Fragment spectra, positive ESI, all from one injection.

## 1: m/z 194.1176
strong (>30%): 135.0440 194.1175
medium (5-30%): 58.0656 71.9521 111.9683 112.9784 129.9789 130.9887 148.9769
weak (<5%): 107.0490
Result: Ion C11H16NO2+, likely [M]+ of C11H16NO2; structure open. It comes off at 6.7 min.
Candidates for C11H16NO2 [M]+, with the chance of each: (4-carboxyphenyl)methyl-trimethylazanium, C[N+](C)(C)Cc1ccc(C(=O)O)cc1: 48%; (3-carboxyphenyl)methyl-trimethylazanium, C[N+](C)(C)Cc1cccc(C(=O)O)c1: 3%; something else: 49%
Peak assignments: 58.0656 C3H8N+; 107.0490 C7H7O+; 135.0440 C8H7O2+; 194.1175 C11H16NO2+ (precursor)

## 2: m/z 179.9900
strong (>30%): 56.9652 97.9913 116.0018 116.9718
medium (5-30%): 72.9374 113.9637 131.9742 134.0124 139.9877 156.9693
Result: Likely inorganic or metal-containing ion. It comes off at 6.7 min.

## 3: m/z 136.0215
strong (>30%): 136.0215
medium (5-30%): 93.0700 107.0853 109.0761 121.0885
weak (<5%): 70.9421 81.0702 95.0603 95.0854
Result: Likely inorganic or metal-containing ion. This scan alone may not settle the call. It comes off at 6.8 min.

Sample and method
Source: Homo sapiens
Acquired on: Q Exactive
Preparation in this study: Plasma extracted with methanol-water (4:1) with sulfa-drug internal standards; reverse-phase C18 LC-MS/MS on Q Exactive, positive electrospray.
Run details: extract: methanol-water (4:1); clinical group: sleep deprivation; material: blood plasma; sampling clock time: 5:20; method: C18 positive mode Q Exactive; time: Visit2
Title: ONR Primary - Human-Plasma
MassIVE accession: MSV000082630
